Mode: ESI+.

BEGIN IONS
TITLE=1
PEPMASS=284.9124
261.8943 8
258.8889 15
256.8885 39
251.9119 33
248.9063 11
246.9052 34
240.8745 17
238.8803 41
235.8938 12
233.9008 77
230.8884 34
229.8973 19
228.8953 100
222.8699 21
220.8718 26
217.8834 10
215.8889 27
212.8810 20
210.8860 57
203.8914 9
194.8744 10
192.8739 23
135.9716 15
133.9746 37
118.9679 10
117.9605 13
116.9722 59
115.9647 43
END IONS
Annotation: Reads as inorganic or metal-containing ion. Confidence 0.80. RT = 671 s

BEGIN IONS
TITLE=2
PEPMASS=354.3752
354.3755 100 precursor
270.2814 2 C17H36NO+ (C6H12 lost)
158.1553 2 C9H20NO+
116.1069 2 C6H14NO+
102.0906 4 C5H12NO+
88.0766 5 C4H10NO+
END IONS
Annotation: Ion C23H48NO+, likely [M+H]+ of C23H47NO; structure open. A better scan would help confirm this. Confidence 0.90. RT = 604 s.
Ranked candidates for C23H47NO [M+H]+: 0.10 N,N-dimethylhenicosanamide, CCCCCCCCCCCCCCCCCCCCC(=O)N(C)C; 0.03 N-methyldocosanamide, CCCCCCCCCCCCCCCCCCCCCC(=O)NC; 0.87 something else

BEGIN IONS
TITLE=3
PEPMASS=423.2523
421.2173 8
199.0002 29 C4H8O7P+
181.9956 7
180.9906 100 C4H6O6P+
162.9813 35 C4H4O5P+
152.9957 45 C3H6O5P+
146.9848 5 C4H4O4P+
134.9836 11 C3H4O4P+
107.0870 5 C8H11+
END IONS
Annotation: Ion C20H40O7P+, likely [M+H]+ of C20H39O7P; structure open. A better scan would help confirm this. Confidence 0.84. RT = 631 s.
Ranked candidates for C20H39O7P [M+H]+: 0.30 dibutyl 2-dibutoxyphosphorylbutanedioate, CCCCOC(=O)CC(C(=O)OCCCC)P(=O)(OCCCC)OCCCC; 0.11 (1,4-dioctoxy-1,4-dioxobutan-2-yl)phosphonic acid, CCCCCCCCOC(=O)CC(C(=O)OCCCCCCCC)P(=O)(O)O; 0.59 something else

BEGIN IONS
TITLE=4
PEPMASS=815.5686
815.5690 100 precursor
795.5571 2
738.5187 2
737.5032 3
680.4630 2
679.4659 4
622.4302 2
621.4274 4
564.3834 2
563.3823 5
506.3421 2
505.3390 5 C28H51NaO4P+
448.3012 1
447.2969 5
389.2564 3
337.1067 1
331.2122 2
313.2022 2
244.1684 1
233.1778 2 C12H25O4+
215.1470 1
186.1268 2
175.1345 3 C9H19O3+
157.1217 3 C9H17O2+
157.1048 2
117.0921 5 C6H13O2+
115.0776 1 C6H11O2+
99.0819 1 C6H11O+
END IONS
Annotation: Ion formula probably C46H81NaO8P+. This ion alone may not settle the call. Confidence 0.67. RT = 588 s

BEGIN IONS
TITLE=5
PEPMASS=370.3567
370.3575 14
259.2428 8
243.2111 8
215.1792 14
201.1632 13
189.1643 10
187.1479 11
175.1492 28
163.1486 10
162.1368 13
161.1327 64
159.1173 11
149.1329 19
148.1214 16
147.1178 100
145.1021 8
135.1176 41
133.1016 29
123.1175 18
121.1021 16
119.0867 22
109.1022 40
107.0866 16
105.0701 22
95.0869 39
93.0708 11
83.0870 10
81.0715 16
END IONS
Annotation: Ion formula probably C27H45+. What was isolated is the M+1 isotope of that ion. Confidence 0.75. RT = 627 s

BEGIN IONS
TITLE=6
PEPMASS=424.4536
424.4538 100 precursor
422.4383 1
312.3226 1
284.2938 1 C18H38NO+
257.2651 1
256.2638 4 C16H34NO+
228.2335 3 C14H30NO+
201.2061 2
200.2021 11 C12H26NO+
199.0028 1
180.9904 5
172.1717 3 C10H22NO+
162.9793 2
152.9947 3
134.9851 1
88.0768 1 C4H10NO+
END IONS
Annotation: Ion C28H58NO+, likely [M+H]+ of C28H57NO; structure open. A better scan would help confirm this. Confidence 0.91. RT = 653 s.
Ranked candidates for C28H57NO [M+H]+: 0.41 N-hexadecyldodecanamide, CCCCCCCCCCCCCCCCNC(=O)CCCCCCCCCCC; 0.13 N-dodecylhexadecanamide, CCCCCCCCCCCCCCCC(=O)NCCCCCCCCCCCC; 0.07 N-octadecyldecanamide, CCCCCCCCCCCCCCCCCCNC(=O)CCCCCCCCC; 0.04 N-octylicosanamide, CCCCCCCCCCCCCCCCCCCC(=O)NCCCCCCCC; 0.03 N-tetradecyltetradecanamide, CCCCCCCCCCCCCCNC(=O)CCCCCCCCCCCCC; 0.32 something else

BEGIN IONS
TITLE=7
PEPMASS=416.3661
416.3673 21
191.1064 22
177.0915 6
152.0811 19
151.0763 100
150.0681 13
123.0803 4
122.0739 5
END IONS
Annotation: Formula candidates: C26H46N3O+ (83% of fragment height). Top candidate: [M+H]+ of C26H45N3O. Assuming C26H46N3O+: peaks explained: 150.0681 C7H8N3O+, 123.0803 C8H11O+. RT = 622 s

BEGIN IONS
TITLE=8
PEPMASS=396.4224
396.4238 100 precursor
284.2946 3 C18H38NO+
256.2629 3 C16H34NO+
228.2346 3 C14H30NO+
201.2071 1
200.2019 6 C12H26NO+
173.1761 2
172.1702 7 C10H22NO+
159.1181 2
149.1309 1
147.1198 2
145.1020 2
133.1037 1
102.0919 1 C5H12NO+
91.0550 1
88.0778 2 C4H10NO+
END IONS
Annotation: Ion C26H54NO+, likely [M+H]+ of C26H53NO; structure open. Confidence 0.75. RT = 619 s.
Ranked candidates for C26H53NO [M+H]+: 0.09 N-hexadecyldecanamide, CCCCCCCCCCCCCCCCNC(=O)CCCCCCCCC; 0.07 N-tetradecyldodecanamide, CCCCCCCCCCCCCCNC(=O)CCCCCCCCCCC; 0.04 N-dodecyltetradecanamide, CCCCCCCCCCCCCC(=O)NCCCCCCCCCCCC; 0.04 N-decylhexadecanamide, CCCCCCCCCCCCCCCC(=O)NCCCCCCCCCC; 0.76 something else

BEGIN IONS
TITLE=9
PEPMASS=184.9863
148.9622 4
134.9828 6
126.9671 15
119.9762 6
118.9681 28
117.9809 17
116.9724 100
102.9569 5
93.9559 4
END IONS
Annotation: Reads as inorganic or metal-containing ion. Confidence 0.80. RT = 674 s

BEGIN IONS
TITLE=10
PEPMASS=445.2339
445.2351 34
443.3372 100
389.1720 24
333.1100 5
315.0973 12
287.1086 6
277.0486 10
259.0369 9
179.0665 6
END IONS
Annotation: Ion formula probably C20H39NaO7P+. Much of the strong signal is not assigned to this ion. RT = 655 s

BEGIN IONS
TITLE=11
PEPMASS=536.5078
489.8036 7
426.7995 11
408.7853 6
381.8044 13
363.7833 4
354.8164 6
336.8060 7
318.7979 9
282.2818 11 C18H36NO+
280.2654 14 C18H34NO+
264.2687 15 C18H34N+
263.2580 18
262.2537 100 C18H32N+
250.2533 10 C17H32N+
236.2392 10 C16H30N+
END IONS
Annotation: Ion C34H66NO3+, likely [M+H]+ of C34H65NO3; structure open. A better scan would help confirm this. Confidence 0.81. RT = 623 s

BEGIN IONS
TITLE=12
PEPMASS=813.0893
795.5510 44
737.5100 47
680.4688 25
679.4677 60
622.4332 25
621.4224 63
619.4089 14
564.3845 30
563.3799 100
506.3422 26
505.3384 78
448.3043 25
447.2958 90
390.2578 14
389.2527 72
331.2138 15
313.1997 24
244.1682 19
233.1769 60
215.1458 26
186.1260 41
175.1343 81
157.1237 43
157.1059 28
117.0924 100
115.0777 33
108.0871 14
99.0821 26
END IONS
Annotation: By mass alone: 115.0777 C6H11O2+. RT = 590 s

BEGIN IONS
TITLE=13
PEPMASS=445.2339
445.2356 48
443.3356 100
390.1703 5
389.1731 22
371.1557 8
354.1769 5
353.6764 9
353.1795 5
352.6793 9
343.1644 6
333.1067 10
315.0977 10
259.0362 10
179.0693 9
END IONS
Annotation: Ion formula probably C20H39NaO7P+. RT = 685 s

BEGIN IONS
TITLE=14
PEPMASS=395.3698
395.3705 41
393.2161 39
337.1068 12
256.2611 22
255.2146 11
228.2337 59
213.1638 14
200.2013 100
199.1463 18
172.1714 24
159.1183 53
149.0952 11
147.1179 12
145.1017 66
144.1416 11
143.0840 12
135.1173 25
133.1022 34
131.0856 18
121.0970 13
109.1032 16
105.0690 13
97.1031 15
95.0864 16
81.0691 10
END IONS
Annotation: Ion formula probably C29H47+. A better scan would help confirm this. RT = 618 s

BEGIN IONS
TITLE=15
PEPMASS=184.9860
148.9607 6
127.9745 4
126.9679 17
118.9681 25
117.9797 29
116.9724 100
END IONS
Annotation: Reads as inorganic or metal-containing ion. Confidence 0.80. RT = 697 s

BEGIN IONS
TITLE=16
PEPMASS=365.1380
365.1383 100 precursor
243.0999 10 C13H16NaO3+
163.0755 5
105.0370 4
END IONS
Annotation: Ion formula probably C20H22NaO5+. Confidence 0.88. RT = 618 s

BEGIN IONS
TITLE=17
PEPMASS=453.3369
453.3368 10 precursor
408.4274 4
270.3220 6
205.0450 5
188.0412 14
187.0375 100 C9H8NaO3+
184.1355 9
149.0612 5 C9H9O2+
138.1278 5
END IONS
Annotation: Ion formula probably C28H46NaO3+. Confidence 0.58. RT = 611 s.
Ranked candidates for C28H46O3 [M+Na]+: 0.11 Cc1c(O)cc2c(c1C=O)OC(C)(CCCC(C)CCCC(C)CCCC(C)C)CC2; 0.10 Cc1cc(O)c(C=O)c2c1OC(C)(CCCC(C)CCCC(C)CCCC(C)C)CC2; 0.06 CC(=O)c1c(O)ccc2c1OC(C)(CCCC(C)CCCC(C)CCCC(C)C)CC2; 0.04 CC(=O)c1cc2c(cc1O)OC(C)(CCCC(C)CCCC(C)CCCC(C)C)CC2; 0.69 something else

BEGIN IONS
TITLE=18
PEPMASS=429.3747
429.3744 8 precursor
219.1392 6 C14H19O2+
205.1226 12 C13H17O2+
191.1075 11 C12H15O2+
177.0917 11 C11H13O2+
175.1124 4 C12H15O+
166.0952 10
165.0918 100 C10H13O2+
164.0840 19
163.1128 8 C11H15O+
149.0971 8 C10H13O+
137.0968 4 C9H13O+
END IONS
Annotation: Ion C29H49O2+, likely [M+H]+ of C29H48O2; structure open. Confidence 0.74. RT = 638 s.
Ranked candidates for C29H48O2 [M+H]+: 0.30 C=C(C)CCCC(C)CCCC(C)CCCC1(C)CCc2c(C)c(O)c(C)c(C)c2O1; 0.03 C=C(C)C(CCC(C)CCCC(C)C)CCC1(C)CCc2c(C)c(O)c(C)c(C)c2O1; 0.67 something else

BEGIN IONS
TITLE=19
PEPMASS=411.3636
411.3649 100 precursor
157.1015 4 C12H13+
145.1031 4 C11H13+
133.1026 6 C10H13+
123.1163 4 C9H15+
109.1022 7 C8H13+
107.0858 4 C8H11+
95.0864 6 C7H11+
81.0713 11 C6H9+
END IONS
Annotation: Ion formula probably C29H47O+. Confidence 0.64. RT = 609 s.
Ranked candidates for C29H46O [M+H]+: 0.32 Stigmasta-3,5-dien-7-one, CCC(CCC(C)C1CCC2C3C(=O)C=C4C=CCCC4(C)C3CCC12C)C(C)C; 0.07 CCC(CCC(C)C1CCC2C3=CC=C4CC(O)C=CC4(C)C3CCC21C)C(C)C; 0.61 something else

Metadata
Species: Homo sapiens
Mass spectrometer: maXis
Study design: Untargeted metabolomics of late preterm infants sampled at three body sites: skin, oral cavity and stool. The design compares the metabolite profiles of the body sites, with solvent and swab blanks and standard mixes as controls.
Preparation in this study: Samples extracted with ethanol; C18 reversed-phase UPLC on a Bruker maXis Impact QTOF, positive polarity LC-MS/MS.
Material: feces
Clinical group: healthy late preterm infant
Method: C18 RP-UPLC maXis Impact positive mode
MassIVE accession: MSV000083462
